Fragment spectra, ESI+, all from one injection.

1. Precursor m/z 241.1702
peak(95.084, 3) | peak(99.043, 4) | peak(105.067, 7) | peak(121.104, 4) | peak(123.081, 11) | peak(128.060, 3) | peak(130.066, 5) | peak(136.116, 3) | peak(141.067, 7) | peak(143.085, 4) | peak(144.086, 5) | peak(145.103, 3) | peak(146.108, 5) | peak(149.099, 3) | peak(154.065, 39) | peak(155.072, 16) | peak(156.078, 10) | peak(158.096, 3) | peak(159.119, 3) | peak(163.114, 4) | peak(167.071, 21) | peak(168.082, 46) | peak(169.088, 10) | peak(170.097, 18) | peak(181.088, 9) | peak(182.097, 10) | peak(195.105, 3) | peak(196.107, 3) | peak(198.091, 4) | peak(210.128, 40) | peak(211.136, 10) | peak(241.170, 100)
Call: Neutral losses: CH5N to 210.128, C3H9N to 182.097. By mass alone: 158.096 C11H12N+, 143.085 C11H11+. No confident formula. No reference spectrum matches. RT = 2.8 min

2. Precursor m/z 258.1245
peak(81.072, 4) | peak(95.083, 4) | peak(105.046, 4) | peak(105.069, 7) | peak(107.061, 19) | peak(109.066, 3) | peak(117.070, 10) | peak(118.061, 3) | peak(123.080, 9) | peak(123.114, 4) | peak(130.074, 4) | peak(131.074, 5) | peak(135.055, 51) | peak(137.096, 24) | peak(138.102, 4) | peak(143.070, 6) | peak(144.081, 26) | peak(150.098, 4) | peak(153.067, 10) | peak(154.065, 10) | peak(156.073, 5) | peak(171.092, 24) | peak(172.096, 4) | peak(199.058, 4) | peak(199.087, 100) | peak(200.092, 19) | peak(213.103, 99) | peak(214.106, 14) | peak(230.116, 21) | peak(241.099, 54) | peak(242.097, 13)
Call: Tentative composition C14H16N3O2+. Confidence 0.54. RT = 2.9 min.
Peak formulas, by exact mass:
213.103 = C13H13N2O+ (loss of CH3NO)
199.087 = C12H11N2O+ (loss of C2H5NO)
171.092 = C11H11N2+ (loss of C3H5NO2)
154.065 = C11H8N+
153.067 = C7H9N2O2+
144.081 = C10H10N+
137.096 = C9H13O+
135.055 = C7H7N2O+
123.080 = C8H11O+
117.070 = C9H9+
107.061 = C6H7N2+
105.046 = C6H5N2+

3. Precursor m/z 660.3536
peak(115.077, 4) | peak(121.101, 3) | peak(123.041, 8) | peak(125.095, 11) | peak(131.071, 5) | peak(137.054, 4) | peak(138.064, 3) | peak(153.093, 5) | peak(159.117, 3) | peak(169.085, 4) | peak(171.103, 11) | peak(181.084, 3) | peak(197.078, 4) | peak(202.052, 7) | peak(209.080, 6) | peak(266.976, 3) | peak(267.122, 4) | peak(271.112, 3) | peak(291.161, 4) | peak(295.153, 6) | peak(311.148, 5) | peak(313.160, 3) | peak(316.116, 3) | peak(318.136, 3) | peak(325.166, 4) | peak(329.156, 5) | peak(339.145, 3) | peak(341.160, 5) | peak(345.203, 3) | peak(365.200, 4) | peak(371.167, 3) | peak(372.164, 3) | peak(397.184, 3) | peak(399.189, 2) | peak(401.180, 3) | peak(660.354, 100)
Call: By mass alone: 159.117 C12H15+, 121.101 C9H13+. No confident formula. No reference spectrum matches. RT = 3.5 min

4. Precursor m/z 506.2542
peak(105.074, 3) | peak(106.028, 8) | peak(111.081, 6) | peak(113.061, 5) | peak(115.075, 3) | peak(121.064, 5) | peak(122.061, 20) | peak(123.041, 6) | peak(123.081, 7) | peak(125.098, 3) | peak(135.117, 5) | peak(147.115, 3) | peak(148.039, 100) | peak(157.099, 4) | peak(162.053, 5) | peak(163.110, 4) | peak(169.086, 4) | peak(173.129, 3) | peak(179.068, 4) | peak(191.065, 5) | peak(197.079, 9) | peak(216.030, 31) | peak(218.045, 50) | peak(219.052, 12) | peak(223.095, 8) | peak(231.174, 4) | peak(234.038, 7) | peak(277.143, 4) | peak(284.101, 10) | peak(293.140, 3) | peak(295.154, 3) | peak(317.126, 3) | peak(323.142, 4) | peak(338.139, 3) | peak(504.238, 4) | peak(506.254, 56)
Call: Tentative composition C30H36NO6+. Confidence 0.79. RT = 3.9 min.
Peak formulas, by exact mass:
506.254 = C30H36NO6+ (precursor)
231.174 = C16H23O+
219.052 = C11H9NO4+•
218.045 = C11H8NO4+
216.030 = C11H6NO4+
169.086 = C9H13O3+
148.039 = C8H6NO2+
135.117 = C10H15+
123.081 = C8H11O+
122.061 = C7H8NO+
111.081 = C7H11O+
106.028 = C6H4NO+

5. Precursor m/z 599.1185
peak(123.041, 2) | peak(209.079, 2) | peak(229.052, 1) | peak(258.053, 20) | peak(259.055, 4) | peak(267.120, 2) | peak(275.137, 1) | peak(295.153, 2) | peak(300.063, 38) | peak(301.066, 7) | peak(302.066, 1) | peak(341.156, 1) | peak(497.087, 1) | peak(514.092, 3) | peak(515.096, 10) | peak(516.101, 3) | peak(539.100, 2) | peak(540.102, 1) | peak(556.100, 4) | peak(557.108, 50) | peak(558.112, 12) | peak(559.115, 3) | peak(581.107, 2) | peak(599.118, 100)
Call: Tentative composition C32H23O12+. Likely class: Naphthopyrans. Confidence 0.82. RT = 4.1 min.
Peak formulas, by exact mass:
599.118 = C32H23O12+ (precursor)
581.107 = C32H21O11+ (loss of H2O)
557.108 = C30H21O11+ (loss of C2H2O)
515.096 = C28H19O10+ (loss of C4H4O2)
300.063 = C16H12O6+•
258.053 = C14H10O5+•

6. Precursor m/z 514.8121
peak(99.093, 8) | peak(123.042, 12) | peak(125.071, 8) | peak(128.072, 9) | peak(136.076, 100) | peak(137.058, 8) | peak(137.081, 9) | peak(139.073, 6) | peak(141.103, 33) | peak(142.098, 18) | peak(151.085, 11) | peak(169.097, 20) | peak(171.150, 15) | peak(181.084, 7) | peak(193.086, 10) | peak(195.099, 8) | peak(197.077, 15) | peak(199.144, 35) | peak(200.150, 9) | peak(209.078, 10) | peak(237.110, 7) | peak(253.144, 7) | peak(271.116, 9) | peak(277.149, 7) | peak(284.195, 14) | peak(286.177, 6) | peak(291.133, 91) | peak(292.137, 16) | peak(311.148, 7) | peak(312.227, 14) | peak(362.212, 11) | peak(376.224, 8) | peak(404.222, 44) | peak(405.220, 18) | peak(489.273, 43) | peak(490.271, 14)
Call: By mass alone: 169.097 C8H13N2O2+, 136.076 C8H10NO+, 125.071 C6H9N2O+. No confident formula. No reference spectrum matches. RT = 4.2 min

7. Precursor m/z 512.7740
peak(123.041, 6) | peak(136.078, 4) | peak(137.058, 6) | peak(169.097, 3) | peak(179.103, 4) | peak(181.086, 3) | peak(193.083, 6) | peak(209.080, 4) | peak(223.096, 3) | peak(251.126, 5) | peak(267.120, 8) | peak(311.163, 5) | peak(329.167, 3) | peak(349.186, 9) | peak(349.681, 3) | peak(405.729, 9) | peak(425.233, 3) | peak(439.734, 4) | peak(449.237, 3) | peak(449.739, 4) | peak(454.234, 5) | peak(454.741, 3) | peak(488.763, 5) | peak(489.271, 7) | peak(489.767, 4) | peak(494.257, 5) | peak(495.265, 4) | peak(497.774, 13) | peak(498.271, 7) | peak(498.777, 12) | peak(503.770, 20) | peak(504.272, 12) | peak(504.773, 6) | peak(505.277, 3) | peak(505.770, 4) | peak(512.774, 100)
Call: By mass alone: 169.097 C8H13N2O2+. No confident formula. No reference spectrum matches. RT = 4.3 min

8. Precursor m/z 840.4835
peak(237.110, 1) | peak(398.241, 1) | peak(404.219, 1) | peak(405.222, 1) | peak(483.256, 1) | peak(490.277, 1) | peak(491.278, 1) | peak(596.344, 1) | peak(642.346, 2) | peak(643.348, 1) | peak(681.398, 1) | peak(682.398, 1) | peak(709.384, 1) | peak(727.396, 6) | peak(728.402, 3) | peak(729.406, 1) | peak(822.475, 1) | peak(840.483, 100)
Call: Tentative composition C38H66N9O12+. RT = 4.4 min

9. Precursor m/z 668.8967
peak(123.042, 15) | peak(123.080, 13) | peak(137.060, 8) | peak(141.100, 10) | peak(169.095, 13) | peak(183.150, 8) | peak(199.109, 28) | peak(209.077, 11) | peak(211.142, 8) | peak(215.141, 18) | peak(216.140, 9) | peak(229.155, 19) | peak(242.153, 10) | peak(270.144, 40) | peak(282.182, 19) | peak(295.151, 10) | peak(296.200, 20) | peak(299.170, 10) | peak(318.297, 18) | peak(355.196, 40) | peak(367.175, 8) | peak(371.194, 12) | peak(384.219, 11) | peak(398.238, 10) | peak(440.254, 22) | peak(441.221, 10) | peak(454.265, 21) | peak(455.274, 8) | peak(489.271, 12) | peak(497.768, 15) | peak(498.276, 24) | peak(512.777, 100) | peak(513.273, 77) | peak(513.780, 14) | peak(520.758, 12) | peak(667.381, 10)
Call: By mass alone: 137.060 C8H9O2+, 123.080 C8H11O+. No confident formula. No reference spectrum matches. RT = 4.5 min

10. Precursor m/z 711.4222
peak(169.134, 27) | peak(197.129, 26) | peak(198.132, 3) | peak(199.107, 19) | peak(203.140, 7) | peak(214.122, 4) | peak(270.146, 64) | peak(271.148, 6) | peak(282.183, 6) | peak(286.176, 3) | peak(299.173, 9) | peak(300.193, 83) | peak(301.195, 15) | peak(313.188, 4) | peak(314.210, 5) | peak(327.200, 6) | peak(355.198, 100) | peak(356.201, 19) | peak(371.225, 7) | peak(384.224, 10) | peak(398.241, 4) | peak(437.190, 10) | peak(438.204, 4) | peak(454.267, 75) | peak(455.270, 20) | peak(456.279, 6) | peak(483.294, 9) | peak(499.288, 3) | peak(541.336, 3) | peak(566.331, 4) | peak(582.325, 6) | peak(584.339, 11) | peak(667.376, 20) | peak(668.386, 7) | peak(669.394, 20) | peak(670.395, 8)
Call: By mass alone: 169.134 C9H17N2O+. Formula candidates: C40H59N2O9+ (score 0.10, explains 80%). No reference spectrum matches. RT = 4.5 min

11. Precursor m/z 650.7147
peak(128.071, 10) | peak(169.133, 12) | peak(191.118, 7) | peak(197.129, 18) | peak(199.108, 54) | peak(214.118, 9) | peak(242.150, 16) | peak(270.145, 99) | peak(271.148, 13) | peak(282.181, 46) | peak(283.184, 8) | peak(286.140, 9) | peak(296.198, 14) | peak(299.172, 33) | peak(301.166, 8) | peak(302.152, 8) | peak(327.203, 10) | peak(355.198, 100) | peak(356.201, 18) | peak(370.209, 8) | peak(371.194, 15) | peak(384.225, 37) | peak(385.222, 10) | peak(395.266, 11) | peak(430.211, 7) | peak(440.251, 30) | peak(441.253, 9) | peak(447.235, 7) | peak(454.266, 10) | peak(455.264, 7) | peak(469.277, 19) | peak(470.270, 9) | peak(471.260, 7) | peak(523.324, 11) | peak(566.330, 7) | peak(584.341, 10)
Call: By mass alone: 169.133 C9H17N2O+, 128.071 C6H10NO2+. No confident formula. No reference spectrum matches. RT = 4.9 min

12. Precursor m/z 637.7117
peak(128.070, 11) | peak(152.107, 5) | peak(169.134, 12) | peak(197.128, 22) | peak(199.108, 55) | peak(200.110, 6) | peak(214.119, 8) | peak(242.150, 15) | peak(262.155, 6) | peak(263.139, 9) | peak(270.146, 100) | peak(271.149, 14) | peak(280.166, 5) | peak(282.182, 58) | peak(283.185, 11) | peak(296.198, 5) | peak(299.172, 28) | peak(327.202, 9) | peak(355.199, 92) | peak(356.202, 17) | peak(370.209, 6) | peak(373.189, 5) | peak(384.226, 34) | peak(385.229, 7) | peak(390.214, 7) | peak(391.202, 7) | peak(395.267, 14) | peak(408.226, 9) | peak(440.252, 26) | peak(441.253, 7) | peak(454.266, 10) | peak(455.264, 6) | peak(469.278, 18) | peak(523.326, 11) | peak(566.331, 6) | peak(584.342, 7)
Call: By mass alone: 152.107 C9H14NO+, 128.070 C6H10NO2+. No confident formula. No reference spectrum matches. RT = 5.1 min

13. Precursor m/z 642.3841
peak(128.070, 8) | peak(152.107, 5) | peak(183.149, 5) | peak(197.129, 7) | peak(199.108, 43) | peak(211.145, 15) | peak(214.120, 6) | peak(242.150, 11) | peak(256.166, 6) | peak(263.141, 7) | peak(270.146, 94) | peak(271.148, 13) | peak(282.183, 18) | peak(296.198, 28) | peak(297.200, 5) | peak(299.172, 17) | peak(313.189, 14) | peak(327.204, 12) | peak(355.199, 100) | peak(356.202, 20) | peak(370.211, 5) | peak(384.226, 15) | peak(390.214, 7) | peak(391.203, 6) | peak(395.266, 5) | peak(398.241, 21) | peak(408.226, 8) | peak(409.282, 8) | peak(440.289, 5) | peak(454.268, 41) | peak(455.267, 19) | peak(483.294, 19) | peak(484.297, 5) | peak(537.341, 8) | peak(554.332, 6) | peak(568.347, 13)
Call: By mass alone: 152.107 C9H14NO+, 128.070 C6H10NO2+. No confident formula. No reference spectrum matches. RT = 5.2 min

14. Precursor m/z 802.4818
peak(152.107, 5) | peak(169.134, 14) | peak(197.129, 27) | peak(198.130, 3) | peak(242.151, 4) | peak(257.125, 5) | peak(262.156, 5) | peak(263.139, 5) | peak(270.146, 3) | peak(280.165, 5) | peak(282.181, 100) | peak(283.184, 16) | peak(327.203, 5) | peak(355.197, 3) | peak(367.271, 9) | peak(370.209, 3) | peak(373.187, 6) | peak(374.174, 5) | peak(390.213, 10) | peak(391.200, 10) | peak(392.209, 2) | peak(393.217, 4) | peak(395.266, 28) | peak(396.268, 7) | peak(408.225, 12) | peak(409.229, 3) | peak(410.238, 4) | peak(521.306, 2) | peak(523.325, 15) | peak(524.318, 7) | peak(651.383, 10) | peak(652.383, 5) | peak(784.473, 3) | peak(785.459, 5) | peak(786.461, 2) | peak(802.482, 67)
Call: Tentative composition C39H64N9O9+. Confidence 0.50. RT = 5.3 min.
Peak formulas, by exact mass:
802.482 = C39H64N9O9+ (precursor)
651.383 = C30H51N8O8+
524.318 = C24H42N7O6+
523.325 = C25H43N6O6+
393.217 = C24H29N2O3+
367.271 = C19H35N4O3+
282.181 = C14H24N3O3+
280.165 = C14H22N3O3+
263.139 = C14H19N2O3+
262.156 = C14H20N3O2+
257.125 = C10H17N4O4+
197.129 = C10H17N2O2+
169.134 = C9H17N2O+
152.107 = C9H14NO+

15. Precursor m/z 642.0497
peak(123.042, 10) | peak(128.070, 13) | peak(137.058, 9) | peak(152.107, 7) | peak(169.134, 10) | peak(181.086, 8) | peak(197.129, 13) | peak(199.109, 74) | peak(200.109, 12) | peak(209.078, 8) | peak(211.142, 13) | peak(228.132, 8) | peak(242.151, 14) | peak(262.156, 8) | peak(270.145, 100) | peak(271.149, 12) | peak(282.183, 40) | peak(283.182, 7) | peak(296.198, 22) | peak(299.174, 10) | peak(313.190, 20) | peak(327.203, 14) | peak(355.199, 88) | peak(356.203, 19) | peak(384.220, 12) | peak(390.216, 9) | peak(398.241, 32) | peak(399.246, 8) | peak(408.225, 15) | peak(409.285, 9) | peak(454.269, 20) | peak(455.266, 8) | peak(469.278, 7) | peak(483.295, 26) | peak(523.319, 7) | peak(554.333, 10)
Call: By mass alone: 169.134 C9H17N2O+, 152.107 C9H14NO+, 128.070 C6H10NO2+. No confident formula. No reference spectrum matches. RT = 5.3 min

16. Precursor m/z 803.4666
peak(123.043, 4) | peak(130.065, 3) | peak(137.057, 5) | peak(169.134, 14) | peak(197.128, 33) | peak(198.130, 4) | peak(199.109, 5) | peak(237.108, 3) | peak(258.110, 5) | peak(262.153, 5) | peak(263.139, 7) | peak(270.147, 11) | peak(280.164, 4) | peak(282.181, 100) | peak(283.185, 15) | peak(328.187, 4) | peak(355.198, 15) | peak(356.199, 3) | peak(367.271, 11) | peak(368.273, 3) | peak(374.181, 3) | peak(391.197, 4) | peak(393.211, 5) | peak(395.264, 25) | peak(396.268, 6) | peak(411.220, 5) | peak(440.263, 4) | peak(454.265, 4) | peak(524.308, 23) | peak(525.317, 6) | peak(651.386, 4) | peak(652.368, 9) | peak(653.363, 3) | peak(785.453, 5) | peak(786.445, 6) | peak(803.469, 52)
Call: C39H63N8O10+; most likely C39H62N8O10 as [M+H]+. No structure assigned. Confidence 0.75. RT = 5.4 min.
Peak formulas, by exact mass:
803.469 = C39H63N8O10+ (precursor)
524.308 = C25H42N5O7+
411.220 = C14H31N6O8+
367.271 = C19H35N4O3+
282.181 = C14H24N3O3+
270.147 = C13H16N7+
263.139 = C14H19N2O3+
258.110 = C11H12N7O+
199.109 = C9H15N2O3+
197.128 = C10H17N2O2+
169.134 = C9H17N2O+

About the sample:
Organism or sample type: Trichoderma polysporum
Acquired on: impact HD
Preparation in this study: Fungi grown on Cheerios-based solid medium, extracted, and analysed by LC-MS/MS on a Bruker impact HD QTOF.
Material: fungal culture extract
Medium: Cheerios-based medium
Study: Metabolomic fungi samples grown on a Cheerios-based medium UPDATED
